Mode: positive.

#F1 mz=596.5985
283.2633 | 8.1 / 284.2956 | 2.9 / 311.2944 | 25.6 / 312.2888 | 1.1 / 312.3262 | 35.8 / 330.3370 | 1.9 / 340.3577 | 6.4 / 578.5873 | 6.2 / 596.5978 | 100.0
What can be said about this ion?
Ion formula C38H78NO3+; adduct and structure open. Observed at 679 s. Energy setting: 25.

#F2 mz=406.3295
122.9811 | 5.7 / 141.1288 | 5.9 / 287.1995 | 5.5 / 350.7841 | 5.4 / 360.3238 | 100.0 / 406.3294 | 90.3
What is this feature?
Ion formula probably C23H45NNaO3+. Observed at 680 s. Energy setting: 25.

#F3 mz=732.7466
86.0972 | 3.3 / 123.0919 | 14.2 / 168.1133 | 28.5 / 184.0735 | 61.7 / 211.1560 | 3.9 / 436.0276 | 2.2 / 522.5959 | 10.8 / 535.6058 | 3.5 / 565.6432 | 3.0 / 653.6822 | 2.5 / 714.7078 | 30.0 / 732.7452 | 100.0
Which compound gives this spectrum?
Small ions: 123.0919 C7H11N2+, 86.0972 C5H12N+. No formula scored well. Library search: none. Observed at 681 s. Energy setting: 25.

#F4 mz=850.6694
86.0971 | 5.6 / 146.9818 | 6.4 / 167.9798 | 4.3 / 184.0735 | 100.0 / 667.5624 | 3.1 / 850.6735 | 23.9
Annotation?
Likely the lipid PC O-42:5 (C50H92NO7P, [M+H]+). Confidence 0.88. Observed at 682 s. Energy setting: 25.
Assigned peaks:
86.0971 = C5H12N+
184.0735 = C5H15NO4P+
850.6735 = C50H93NO7P+ precursor

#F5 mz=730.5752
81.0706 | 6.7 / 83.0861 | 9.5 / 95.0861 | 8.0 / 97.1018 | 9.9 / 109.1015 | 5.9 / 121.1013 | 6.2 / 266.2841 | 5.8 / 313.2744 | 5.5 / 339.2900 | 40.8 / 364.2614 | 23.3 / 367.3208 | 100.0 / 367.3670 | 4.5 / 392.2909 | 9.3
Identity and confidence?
Ion formula C41H81NO7P+; adduct and structure open. Observed at 683 s. Energy setting: 25.

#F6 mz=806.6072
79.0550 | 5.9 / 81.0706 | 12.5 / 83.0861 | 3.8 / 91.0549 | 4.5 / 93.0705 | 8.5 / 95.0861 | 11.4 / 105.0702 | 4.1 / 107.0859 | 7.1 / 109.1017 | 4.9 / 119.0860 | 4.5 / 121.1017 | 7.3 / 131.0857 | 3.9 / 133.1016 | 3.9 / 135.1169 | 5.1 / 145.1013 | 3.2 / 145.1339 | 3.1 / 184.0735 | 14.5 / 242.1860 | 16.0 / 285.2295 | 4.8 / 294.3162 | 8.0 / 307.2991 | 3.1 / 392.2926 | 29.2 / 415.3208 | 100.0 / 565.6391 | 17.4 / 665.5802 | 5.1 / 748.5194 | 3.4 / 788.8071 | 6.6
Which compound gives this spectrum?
Ion formula C47H85NO7P+; adduct and structure open. Observed at 684 s. Energy setting: 25.

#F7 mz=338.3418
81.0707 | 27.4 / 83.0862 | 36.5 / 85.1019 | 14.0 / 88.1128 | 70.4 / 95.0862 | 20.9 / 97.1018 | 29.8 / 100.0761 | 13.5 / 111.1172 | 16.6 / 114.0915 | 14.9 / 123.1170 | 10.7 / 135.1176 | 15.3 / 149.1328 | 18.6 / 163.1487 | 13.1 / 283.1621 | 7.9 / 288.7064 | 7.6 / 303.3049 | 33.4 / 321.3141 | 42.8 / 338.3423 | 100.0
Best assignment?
Tentatively the lipid FA 22:1 amide (C22H43NO, [M+H]+). This scan alone may not settle the call. Confidence 0.63. Observed at 684 s. Energy setting: 25.
Assigned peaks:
81.0707 = C6H9+
83.0862 = C6H11+
85.1019 = C6H13+
88.1128 = C5H14N+
95.0862 = C7H11+
97.1018 = C7H13+
100.0761 = C5H10NO+
111.1172 = C8H15+
114.0915 = C6H12NO+
123.1170 = C9H15+
135.1176 = C10H15+
149.1328 = C11H17+
163.1487 = C12H19+
338.3423 = C22H44NO+ precursor

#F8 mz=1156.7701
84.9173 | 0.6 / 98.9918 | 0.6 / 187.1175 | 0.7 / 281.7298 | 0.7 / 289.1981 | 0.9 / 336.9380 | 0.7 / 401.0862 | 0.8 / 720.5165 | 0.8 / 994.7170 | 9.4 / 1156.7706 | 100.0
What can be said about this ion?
Ion formula probably C60H111NNaO18+. This scan alone may not settle the call. Confidence 0.70. Observed at 685 s. Energy setting: 25.
Structure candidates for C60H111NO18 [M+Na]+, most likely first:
CCCCCCCCC=CCCCCCCCCCCCCCC(=O)NC(COC1OC(CO)C(OC2OC(CO)C(OC3OC(CO)C(O)C(O)C3O)C(O)C2O)C(O)C1O)C(O)C=CCCCCCCCCCCCCC (0.11)
iGb3Cer d18:1/24:1, CCCCCCCCC=CCCCCCCCCCCCCCC(=O)NC(COC1OC(CO)C(OC2OC(CO)C(O)C(OC3OC(CO)C(O)C(O)C3O)C2O)C(O)C1O)C(O)C=CCCCCCCCCCCCCC (0.09)
CCCC=CCCC=CC(O)C(COC1OC(CO)C(OC2OC(CO)C(OC3OC(CO)C(O)C(O)C3O)C(O)C2O)C(O)C1O)NC(=O)CCCCCCCCCCCCCCCCCCCCCCCCCCCCC (0.03)
something else (0.77)

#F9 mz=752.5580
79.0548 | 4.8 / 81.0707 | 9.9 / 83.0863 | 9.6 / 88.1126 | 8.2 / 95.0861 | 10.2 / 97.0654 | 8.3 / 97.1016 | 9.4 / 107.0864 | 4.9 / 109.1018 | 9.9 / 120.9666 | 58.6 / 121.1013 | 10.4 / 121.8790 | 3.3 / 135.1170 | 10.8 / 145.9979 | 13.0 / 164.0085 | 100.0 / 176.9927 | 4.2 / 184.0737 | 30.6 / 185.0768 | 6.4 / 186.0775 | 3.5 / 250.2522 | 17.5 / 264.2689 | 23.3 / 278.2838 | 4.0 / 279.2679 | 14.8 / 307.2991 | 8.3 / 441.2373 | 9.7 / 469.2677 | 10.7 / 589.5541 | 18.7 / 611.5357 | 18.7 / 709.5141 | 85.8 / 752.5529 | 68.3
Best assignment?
Small ions: 135.1170 C10H15+, 121.1013 C9H13+, 109.1018 C8H13+, 97.1016 C7H13+, 97.0654 C6H9O+, 95.0861 C7H11+, 88.1126 C5H14N+, 83.0863 C6H11+, 81.0707 C6H9+. No formula scored well. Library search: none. Observed at 685 s. Energy setting: 25.

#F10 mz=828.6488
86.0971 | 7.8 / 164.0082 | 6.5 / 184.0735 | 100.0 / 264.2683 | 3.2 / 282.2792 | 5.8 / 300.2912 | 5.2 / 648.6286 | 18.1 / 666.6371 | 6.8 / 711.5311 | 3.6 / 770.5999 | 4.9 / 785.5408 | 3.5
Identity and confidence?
Ion formula probably C47H91NO8P+. The spectrum may be mixed. Observed at 686 s. Energy setting: 25.
Assigned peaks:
86.0971 = C5H12N+
184.0735 = C5H15NO4P+
300.2912 = C18H38NO2+

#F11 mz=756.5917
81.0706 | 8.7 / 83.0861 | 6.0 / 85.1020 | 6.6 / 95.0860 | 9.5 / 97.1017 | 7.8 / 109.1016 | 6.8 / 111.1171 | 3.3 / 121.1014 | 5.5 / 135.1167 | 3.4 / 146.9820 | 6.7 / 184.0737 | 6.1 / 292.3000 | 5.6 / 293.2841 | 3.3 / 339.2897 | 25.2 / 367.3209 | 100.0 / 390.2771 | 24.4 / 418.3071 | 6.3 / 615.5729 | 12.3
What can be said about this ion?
Ion formula C43H83NO7P+; adduct and structure open. Observed at 689 s. Energy setting: 25.

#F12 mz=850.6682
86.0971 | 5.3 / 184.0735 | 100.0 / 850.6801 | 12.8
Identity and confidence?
Likely the lipid PC O-42:5 (C50H92NO7P, [M+H]+). Confidence 0.89. Observed at 690 s. Energy setting: 25.
Assigned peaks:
86.0971 = C5H12N+
184.0735 = C5H15NO4P+
850.6801 = C50H93NO7P+ precursor

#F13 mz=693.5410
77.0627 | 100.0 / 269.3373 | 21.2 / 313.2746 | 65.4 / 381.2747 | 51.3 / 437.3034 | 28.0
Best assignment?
Ion formula probably C43H74NaO5+. This ion alone may not settle the call. Observed at 690 s. Energy setting: 25.

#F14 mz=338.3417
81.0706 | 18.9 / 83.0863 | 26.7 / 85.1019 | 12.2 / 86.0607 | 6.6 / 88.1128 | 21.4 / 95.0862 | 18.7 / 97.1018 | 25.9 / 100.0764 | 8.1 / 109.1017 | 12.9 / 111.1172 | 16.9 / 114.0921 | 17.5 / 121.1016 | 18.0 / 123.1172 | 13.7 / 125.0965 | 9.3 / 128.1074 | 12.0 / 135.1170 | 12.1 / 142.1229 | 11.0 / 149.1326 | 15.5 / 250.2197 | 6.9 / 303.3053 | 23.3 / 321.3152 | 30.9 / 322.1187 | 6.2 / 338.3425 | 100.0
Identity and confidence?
Ion formula C22H44NO+; adduct and structure open. Likely class: Fatty Acyls. Confidence 1.00. Observed at 694 s. Energy setting: 25.
Assigned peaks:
81.0706 = C6H9+
83.0863 = C6H11+
85.1019 = C6H13+
86.0607 = C4H8NO+
88.1128 = C5H14N+
95.0862 = C7H11+
97.1018 = C7H13+
100.0764 = C5H10NO+
109.1017 = C8H13+
111.1172 = C8H15+
114.0921 = C6H12NO+
121.1016 = C9H13+
123.1172 = C9H15+
125.0965 = C8H13O+
128.1074 = C7H14NO+
135.1170 = C10H15+
142.1229 = C8H16NO+
149.1326 = C11H17+
303.3053 = C22H39+ (H2O + NH3 lost)
338.3425 = C22H44NO+ precursor

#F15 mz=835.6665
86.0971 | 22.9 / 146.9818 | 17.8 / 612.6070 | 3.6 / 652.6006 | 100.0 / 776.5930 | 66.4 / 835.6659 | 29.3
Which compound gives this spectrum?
Ion formula C47H93N2NaO6P+; adduct and structure open. Observed at 694 s. Energy setting: 25.

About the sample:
MS platform: Thermo Q Exactive Orbitrap
Method: positive ion mode
Run type: pooled QC
Sample: sample source: Renal cancer cells (RCC4) Factor Value[Ion; material: Renal cancer cells (RCC4); chromatography: Reversed phase; ACQUITY UPLC CSH C18 (150 x 2.1mm,1.7um)
Title: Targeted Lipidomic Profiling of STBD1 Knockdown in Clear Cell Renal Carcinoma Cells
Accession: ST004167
